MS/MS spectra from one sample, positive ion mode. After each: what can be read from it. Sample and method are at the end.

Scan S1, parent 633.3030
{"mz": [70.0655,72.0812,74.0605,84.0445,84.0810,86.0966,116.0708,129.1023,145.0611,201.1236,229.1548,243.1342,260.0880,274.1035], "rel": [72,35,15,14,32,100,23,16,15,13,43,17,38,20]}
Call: Small ions: 116.0708 C5H10NO2+, 86.0966 C5H12N+, 84.0810 C5H10N+, 84.0445 C4H6NO+, 74.0605 C3H8NO+, 72.0812 C4H10N+, 70.0655 C4H8N+. Often a marker: 86.0966 (leucine or isoleucine immonium), 84.0810 (lysine or pipecolate immonium), 70.0655 (proline immonium); isomers are possible. RT 2.3 min.

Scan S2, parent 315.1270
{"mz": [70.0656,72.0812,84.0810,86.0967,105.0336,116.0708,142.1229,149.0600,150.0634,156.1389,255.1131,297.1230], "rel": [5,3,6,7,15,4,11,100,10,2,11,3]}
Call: Small ions: 86.0967 C5H12N+, 84.0810 C5H10N+. RT 2.5 min.

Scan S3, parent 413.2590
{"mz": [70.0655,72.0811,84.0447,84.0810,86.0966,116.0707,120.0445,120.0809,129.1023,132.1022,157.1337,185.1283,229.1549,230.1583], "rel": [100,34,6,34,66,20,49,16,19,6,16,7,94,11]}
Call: Small ions: 116.0707 C5H10NO2+, 86.0966 C5H12N+, 84.0810 C5H10N+, 84.0447 C4H6NO+, 72.0811 C4H10N+, 70.0655 C4H8N+. Often a marker: 86.0966 (leucine or isoleucine immonium), 84.0810 (lysine or pipecolate immonium), 70.0655 (proline immonium); isomers are possible. RT 2.5 min.

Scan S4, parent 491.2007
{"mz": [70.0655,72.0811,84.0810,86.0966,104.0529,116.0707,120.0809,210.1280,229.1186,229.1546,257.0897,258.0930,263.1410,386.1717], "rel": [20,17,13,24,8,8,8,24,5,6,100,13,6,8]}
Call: Small ions: 116.0707 C5H10NO2+, 86.0966 C5H12N+, 84.0810 C5H10N+, 72.0811 C4H10N+, 70.0655 C4H8N+. Often a marker: 86.0966 (leucine or isoleucine immonium), 70.0655 (proline immonium); isomers are possible. RT 2.4 min.

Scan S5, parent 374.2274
{"mz": [70.0655,72.0812,84.0810,86.0966,128.0707,132.1021,142.0865,146.1178,157.1338,185.1286,197.1284,215.1394,243.1338,315.1696], "rel": [14,9,20,100,17,9,14,7,25,10,8,20,23,8], "ann": ["C4H8N+","C4H10N+","C5H10N+","C5H12N+","C6H10NO2+","C6H14NO2+","C7H12NO2+","C7H16NO2+","C8H17N2O+","C9H17N2O2+ (C8H15NO4 lost)","C10H17N2O2+ (C7H15NO4 lost)","C10H19N2O3+ (C7H13NO3 lost)","C11H19N2O4+ (C6H13NO2 lost)",""]}
Call: C17H32N3O6+; most likely C17H31N3O6 as [M+H]+. No structure assigned. (p = 0.73). RT 2.3 min.

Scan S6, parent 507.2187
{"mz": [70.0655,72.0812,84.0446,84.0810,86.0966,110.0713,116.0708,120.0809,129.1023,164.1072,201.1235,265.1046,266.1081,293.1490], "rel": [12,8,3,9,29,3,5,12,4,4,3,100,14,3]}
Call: Candidate ion formulas, none certain: C21H35N2O12+ 0.23. Small ions: 116.0708 C5H10NO2+, 86.0966 C5H12N+, 84.0810 C5H10N+, 72.0812 C4H10N+, 70.0655 C4H8N+. Often a marker: 86.0966 (leucine or isoleucine immonium); isomers are possible. RT 2.3 min.

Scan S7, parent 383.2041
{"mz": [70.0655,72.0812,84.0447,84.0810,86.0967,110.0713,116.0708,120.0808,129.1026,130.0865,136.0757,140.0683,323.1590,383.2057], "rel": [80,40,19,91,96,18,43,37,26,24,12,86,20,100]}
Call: Small ions: 116.0708 C5H10NO2+, 86.0967 C5H12N+, 84.0810 C5H10N+, 84.0447 C4H6NO+, 72.0812 C4H10N+, 70.0655 C4H8N+. Often a marker: 86.0967 (leucine or isoleucine immonium), 84.0810 (lysine or pipecolate immonium), 84.0447 (glutamate or glutamine fragment); isomers are possible. RT 2.3 min.

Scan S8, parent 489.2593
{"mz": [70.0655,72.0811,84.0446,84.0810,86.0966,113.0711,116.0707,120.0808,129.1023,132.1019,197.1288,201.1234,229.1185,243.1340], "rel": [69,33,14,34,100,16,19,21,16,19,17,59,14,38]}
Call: Candidate ion formulas, none certain: C26H37N2O7+ 0.28. Small ions: 116.0707 C5H10NO2+, 113.0711 C5H9N2O+, 86.0966 C5H12N+, 84.0810 C5H10N+, 84.0446 C4H6NO+, 72.0811 C4H10N+, 70.0655 C4H8N+. Often a marker: 86.0966 (leucine or isoleucine immonium), 84.0810 (lysine or pipecolate immonium), 70.0655 (proline immonium); isomers are possible. RT 2.5 min.

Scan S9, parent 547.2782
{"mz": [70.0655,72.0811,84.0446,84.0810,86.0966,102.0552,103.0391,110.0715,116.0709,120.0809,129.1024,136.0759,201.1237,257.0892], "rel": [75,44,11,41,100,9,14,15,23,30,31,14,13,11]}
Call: Small ions: 116.0709 C5H10NO2+, 103.0391 C4H7O3+, 102.0552 C4H8NO2+, 86.0966 C5H12N+, 84.0810 C5H10N+, 84.0446 C4H6NO+, 72.0811 C4H10N+, 70.0655 C4H8N+. Often a marker: 86.0966 (leucine or isoleucine immonium), 84.0810 (lysine or pipecolate immonium), 70.0655 (proline immonium); isomers are possible. RT 2.4 min.

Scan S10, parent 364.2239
{"mz": [55.0548,70.0655,72.0811,73.0845,84.0810,86.0966,116.0707,120.0809,166.0865,171.1494,172.1530,199.1442,200.1482,265.1548], "rel": [3,6,100,4,5,6,2,8,8,74,7,30,3,4], "ann": ["","C4H8N+","C4H10N+","","C5H10N+","C5H12N+","","","C9H12NO2+ (C10H18N2O2 lost)","C9H19N2O+ (C10H11NO3 lost)","","C10H19N2O2+ (C9H11NO2 lost)","","C14H21N2O3+ (C5H9NO lost)"]}
Call: Likely Val-Val-Phe, CC(C)C(N)C(=O)NC(C(=O)NC(Cc1ccccc1)C(=O)O)C(C)C or a close isomer (C19H29N3O4, [M+H]+). (p = 0.76). RT 2.3 min.
Structure candidates for C19H29N3O4 [M+H]+, most likely first: Val-Val-Phe, CC(C)C(N)C(=O)NC(C(=O)NC(Cc1ccccc1)C(=O)O)C(C)C: 0.76; something else: 0.24

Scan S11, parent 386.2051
{"mz": [70.0655,72.0812,84.0810,86.0966,110.0715,116.0707,120.0808,129.1023,132.1021,157.1338,185.1286,188.0682,203.1396,386.2072], "rel": [31,26,36,100,10,20,12,12,15,34,22,14,18,31], "ann": ["C4H8N+","C4H10N+","C5H10N+","C5H12N+","C5H8N3+","C5H10NO2+","","","C6H14NO2+","C8H17N2O+","C9H17N2O2+","C9H11NNaO2+ (C10H18N2O2 lost)","","precursor"]}
Call: C19H29N3NaO4+; most likely C19H29N3O4 as [M+Na]+. No structure assigned. (p = 0.87). RT 2.3 min.
Structure candidates for C19H29N3O4 [M+Na]+, most likely first: Val-Val-Phe, CC(C)C(N)C(=O)NC(C(=O)NC(Cc1ccccc1)C(=O)O)C(C)C: 0.48; something else: 0.52

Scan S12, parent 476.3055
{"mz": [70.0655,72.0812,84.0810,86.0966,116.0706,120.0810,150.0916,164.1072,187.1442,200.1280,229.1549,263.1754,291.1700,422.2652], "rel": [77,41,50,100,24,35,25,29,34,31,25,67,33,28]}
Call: Small ions: 116.0706 C5H10NO2+, 86.0966 C5H12N+, 84.0810 C5H10N+, 72.0812 C4H10N+, 70.0655 C4H8N+. Often a marker: 86.0966 (leucine or isoleucine immonium), 84.0810 (lysine or pipecolate immonium), 70.0655 (proline immonium); isomers are possible. RT 2.4 min.

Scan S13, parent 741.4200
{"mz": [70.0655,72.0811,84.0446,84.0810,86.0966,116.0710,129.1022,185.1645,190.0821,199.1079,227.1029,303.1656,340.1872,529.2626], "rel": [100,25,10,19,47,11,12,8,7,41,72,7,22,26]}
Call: Small ions: 116.0710 C5H10NO2+, 86.0966 C5H12N+, 84.0810 C5H10N+, 84.0446 C4H6NO+, 72.0811 C4H10N+, 70.0655 C4H8N+. Often a marker: 86.0966 (leucine or isoleucine immonium), 84.0810 (lysine or pipecolate immonium), 70.0655 (proline immonium); isomers are possible. RT 2.4 min.

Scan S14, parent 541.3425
{"mz": [70.0655,72.0811,84.0809,86.0966,100.0758,110.0714,116.0707,120.0808,129.1023,136.0759,171.1495,206.1177,214.1187,541.3394], "rel": [72,48,35,79,100,15,25,17,20,15,28,45,26,51], "ann": ["C4H8N+","C4H10N+","C5H10N+","C5H12N+","C5H10NO+","C5H8N3+","C5H10NO2+","","","C8H10NO+","C9H19N2O+","C12H16NO2+","C9H16N3O3+","precursor"]}
Call: C30H45N4O5+; most likely C30H44N4O5 as [M+H]+. No structure assigned. A better scan would help confirm this. (p = 0.72). RT 2.4 min.

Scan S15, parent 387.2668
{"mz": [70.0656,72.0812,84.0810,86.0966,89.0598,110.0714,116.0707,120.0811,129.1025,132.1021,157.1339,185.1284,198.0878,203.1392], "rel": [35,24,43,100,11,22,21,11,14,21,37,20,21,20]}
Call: Small ions: 116.0707 C5H10NO2+, 89.0598 C4H9O2+, 86.0966 C5H12N+, 84.0810 C5H10N+, 72.0812 C4H10N+, 70.0656 C4H8N+. Often a marker: 86.0966 (leucine or isoleucine immonium), 84.0810 (lysine or pipecolate immonium), 70.0656 (proline immonium); isomers are possible. RT 2.4 min.

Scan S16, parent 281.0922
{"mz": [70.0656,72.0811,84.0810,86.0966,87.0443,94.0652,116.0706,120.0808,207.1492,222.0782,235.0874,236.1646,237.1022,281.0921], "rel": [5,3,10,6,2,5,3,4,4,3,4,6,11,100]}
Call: C16H13N2O3+; most likely C16H12N2O3 as [M+H]+. No structure assigned. RT 2.3 min.

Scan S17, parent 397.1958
{"mz": [70.0655,72.0812,84.0810,86.0966,110.0714,116.0708,120.0809,129.1022,130.0865,136.0760,150.0916,186.1128,343.1656,344.1691], "rel": [59,83,100,92,16,39,43,17,34,16,53,47,80,20], "ann": ["C4H8N+","C4H10N+","C5H10N+","C5H12N+","","C5H10NO2+","","","","C8H10NO+","C9H12NO+","C9H16NO3+","C19H23N2O4+ (3 H2O lost)",""]}
Call: C19H29N2O7+; most likely C19H28N2O7 as [M+H]+. No structure assigned. (p = 0.89). RT 2.4 min.

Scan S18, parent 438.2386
{"mz": [70.0655,72.0812,74.0604,84.0810,86.0966,116.0708,120.0809,129.1023,147.0442,204.1022,275.1743,292.2016,324.1895,438.2355], "rel": [57,59,16,45,99,24,34,16,97,100,21,60,26,38], "ann": ["C4H8N+","C4H10N+","C3H8NO+","C5H10N+","C5H12N+","C5H10NO2+","","","C9H7O2+","C12H14NO2+","C16H23N2O2+ (C9H9NO2 lost)","C16H26N3O2+ (C9H6O2 lost)","","precursor"]}
Call: Tentatively Dicoumaroyl Spermidine, O=C(C=Cc1ccc(O)cc1)NCCCCNCCCNC(=O)C=Cc1ccc(O)cc1 (C25H31N3O4, [M+H]+). (p = 0.65). RT 2.5 min.
Structure candidates for C25H31N3O4 [M+H]+, most likely first: Dicoumaroyl Spermidine, O=C(C=Cc1ccc(O)cc1)NCCCCNCCCNC(=O)C=Cc1ccc(O)cc1: 0.65; O=C1CC(c2ccc(O)cc2)NCCCN(C(=O)C=Cc2ccc(O)cc2)CCCCN1: 0.05; NCCCNCCCCN(C(=O)C=Cc1ccc(O)cc1)C(=O)C=Cc1ccc(O)cc1: 0.03; something else: 0.27

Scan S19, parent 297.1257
{"mz": [56.0500,59.0497,70.0655,84.0810,86.0967,87.0443,104.0530,116.0707,117.0912,120.0809,134.0964,166.0867,251.1867,297.1227], "rel": [39,48,26,64,37,25,100,17,18,22,24,16,14,26], "ann": ["C3H6N+","C3H7O+","C4H8N+","C5H10N+","C5H12N+","C4H7O2+","C4H10NS+ (C10H11NO3 lost)","C5H10NO2+ (C9H11NOS lost)","C6H13O2+ (C8H8N2OS lost)","","C9H12N+ (C5H9NO3S lost)","C9H12NO2+ (C5H9NOS lost)","",""]}
Call: C14H21N2O3S+; most likely C14H20N2O3S as [M+H]+. No structure assigned. (p = 0.85). RT 2.5 min.
Structure candidates for C14H20N2O3S [M+H]+, most likely first: H-Met-Phe-OH, CSCCC(N)C(=O)NC(Cc1ccccc1)C(=O)O: 0.15; something else: 0.85

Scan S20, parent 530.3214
{"mz": [70.0655,72.0812,84.0810,86.0966,116.0707,129.1024,132.1021,143.1181,171.1130,183.1127,201.1235,203.1395,229.1186,310.1754], "rel": [38,100,27,73,14,13,13,18,26,14,44,13,38,14], "ann": ["C4H8N+","C4H10N+","C5H10N+","C5H12N+","C5H10NO2+","","C6H14NO2+","C7H15N2O+","C8H15N2O2+","C9H15N2O2+","C9H17N2O3+","C9H19N2O3+","C10H17N2O4+","C15H24N3O4+"]}
Call: C24H44N5O8+; most likely C24H43N5O8 as [M+H]+. No structure assigned. A better scan would help confirm this. (p = 0.84). RT 2.4 min.

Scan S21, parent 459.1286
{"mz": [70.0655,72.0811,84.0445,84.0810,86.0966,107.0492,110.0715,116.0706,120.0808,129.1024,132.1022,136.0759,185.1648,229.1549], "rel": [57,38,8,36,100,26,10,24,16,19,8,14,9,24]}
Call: Small ions: 116.0706 C5H10NO2+, 86.0966 C5H12N+, 84.0810 C5H10N+, 84.0445 C4H6NO+, 72.0811 C4H10N+, 70.0655 C4H8N+. Often a marker: 86.0966 (leucine or isoleucine immonium), 84.0810 (lysine or pipecolate immonium), 70.0655 (proline immonium); isomers are possible. RT 2.4 min.

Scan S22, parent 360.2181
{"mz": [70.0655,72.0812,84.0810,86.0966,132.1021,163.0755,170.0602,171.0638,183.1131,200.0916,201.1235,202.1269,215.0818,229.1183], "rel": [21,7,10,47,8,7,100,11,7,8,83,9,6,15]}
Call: Small ions: 86.0966 C5H12N+, 84.0810 C5H10N+, 72.0812 C4H10N+, 70.0655 C4H8N+. Often a marker: 86.0966 (leucine or isoleucine immonium), 70.0655 (proline immonium); isomers are possible. RT 2.3 min.

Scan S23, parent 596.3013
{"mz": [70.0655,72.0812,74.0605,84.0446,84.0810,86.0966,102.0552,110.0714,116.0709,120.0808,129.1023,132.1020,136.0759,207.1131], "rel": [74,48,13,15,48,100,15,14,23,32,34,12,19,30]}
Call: Small ions: 116.0709 C5H10NO2+, 102.0552 C4H8NO2+, 86.0966 C5H12N+, 84.0810 C5H10N+, 84.0446 C4H6NO+, 74.0605 C3H8NO+, 72.0812 C4H10N+, 70.0655 C4H8N+. Often a marker: 86.0966 (leucine or isoleucine immonium), 84.0810 (lysine or pipecolate immonium), 84.0446 (glutamate or glutamine fragment); isomers are possible. RT 2.4 min.

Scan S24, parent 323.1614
{"mz": [70.0655,84.0810,86.0966,96.0445,124.0759,136.0758,164.0708,165.0744,182.0814,183.0849], "rel": [3,6,6,3,22,8,100,9,89,9], "ann": ["","C5H10N+","C5H12N+","","C7H10NO+ (C9H13NO4 lost)","C8H10NO+ (C8H13NO4 lost)","C9H10NO2+ (C7H13NO3 lost)","","C9H12NO3+ (C7H11NO2 lost)",""]}
Call: Ion formula probably C16H23N2O5+. (p = 0.51). RT 2.4 min.

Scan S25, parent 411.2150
{"mz": [70.0655,72.0811,84.0810,86.0966,110.0716,116.0708,120.0809,129.1024,130.0865,171.0807,198.0914,234.1130,357.1813,358.1849], "rel": [63,51,70,98,18,44,79,18,20,17,34,38,100,22], "ann": ["C4H8N+","C4H10N+","C5H10N+","C5H12N+","","C5H10NO2+","","","","C12H11O+","C13H12NO+","C13H16NO3+ (C7H15NO4 lost)","C20H25N2O4+ (3 H2O lost)",""]}
Call: Ion formula probably C20H31N2O7+. A better scan would help confirm this. (p = 0.78). RT 2.3 min.

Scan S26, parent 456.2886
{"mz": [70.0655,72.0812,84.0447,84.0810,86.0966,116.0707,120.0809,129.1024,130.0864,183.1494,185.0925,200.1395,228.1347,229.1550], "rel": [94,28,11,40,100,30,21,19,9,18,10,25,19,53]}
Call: Candidate ion formulas, none certain: C23H42N3O4S+ 0.13. Small ions: 116.0707 C5H10NO2+, 86.0966 C5H12N+, 84.0810 C5H10N+, 84.0447 C4H6NO+, 72.0812 C4H10N+, 70.0655 C4H8N+. Often a marker: 86.0966 (leucine or isoleucine immonium), 84.0810 (lysine or pipecolate immonium), 70.0655 (proline immonium); isomers are possible. RT 2.4 min.

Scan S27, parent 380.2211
{"mz": [70.0655,72.0811,74.0604,84.0810,86.0966,116.0707,120.0446,120.0809,129.1024,142.1228,166.0867,187.1443,215.1395,267.1340], "rel": [26,18,17,30,100,13,13,20,9,17,15,38,27,16], "ann": ["C4H8N+","C4H10N+","C3H8NO+","C5H10N+","C5H12N+","C5H10NO2+","C7H6NO+","","","C8H16NO+","C9H12NO2+","C9H19N2O2+ (C10H11NO3 lost)","C10H19N2O3+ (C9H11NO2 lost)","C13H19N2O4+ (C6H11NO lost)"]}
Call: Tentatively Thr-Ile-Phe, CCC(C)C(NC(=O)C(N)C(C)O)C(=O)NC(Cc1ccccc1)C(=O)O or a related isomer (C19H29N3O5, [M+H]+). (p = 0.52). RT 2.4 min.
Structure candidates for C19H29N3O5 [M+H]+, most likely first: Ile-Thr-Phe, CCC(C)C(N)C(=O)NC(C(=O)NC(Cc1ccccc1)C(=O)O)C(C)O: 0.30; Leu-Thr-Phe, CC(C)CC(N)C(=O)NC(C(=O)NC(Cc1ccccc1)C(=O)O)C(C)O: 0.08; Thr-Ile-Phe, CCC(C)C(NC(=O)C(N)C(C)O)C(=O)NC(Cc1ccccc1)C(=O)O: 0.03; something else: 0.59

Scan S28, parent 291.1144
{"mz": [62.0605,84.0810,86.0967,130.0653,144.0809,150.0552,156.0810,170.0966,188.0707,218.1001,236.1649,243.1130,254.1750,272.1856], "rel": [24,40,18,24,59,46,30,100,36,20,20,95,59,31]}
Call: Likely calcium adduct ion: CaC9H23N4O2S+. (p = 0.50). RT 2.5 min.

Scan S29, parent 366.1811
{"mz": [60.0449,70.0655,72.0812,84.0810,86.0966,120.0808,130.0863,166.0863,173.1286,195.0917,201.1235,253.1188,253.1524,366.1817], "rel": [5,9,8,31,49,12,12,9,6,28,6,7,10,100], "ann": ["C2H6NO+","C4H8N+","C4H10N+","C5H10N+","C5H12N+","","","C9H12NO2+","C8H17N2O2+ (C13H7NO lost)","C13H11N2+ (C8H13NO3 lost)","C9H17N2O3+ (C12H7N lost)","","","precursor"]}
Call: C21H24N3O3+; most likely C21H23N3O3 as [M+H]+. No structure assigned. A better scan would help confirm this. (p = 0.91). RT 2.3 min.

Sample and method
Species: Mus musculus
Acquired on: Q Exactive
Preparation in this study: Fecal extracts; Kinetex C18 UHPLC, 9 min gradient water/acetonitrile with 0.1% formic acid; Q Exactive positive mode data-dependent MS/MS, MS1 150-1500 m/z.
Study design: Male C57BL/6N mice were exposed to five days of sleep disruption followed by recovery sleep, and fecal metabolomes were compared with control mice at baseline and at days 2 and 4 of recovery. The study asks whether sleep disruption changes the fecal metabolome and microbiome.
Method: C18 UHPLC, Q Exactive, positive mode
Material: feces
Strain: C57BL/6N
Study: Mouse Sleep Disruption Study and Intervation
Keywords: Sleep Disruption
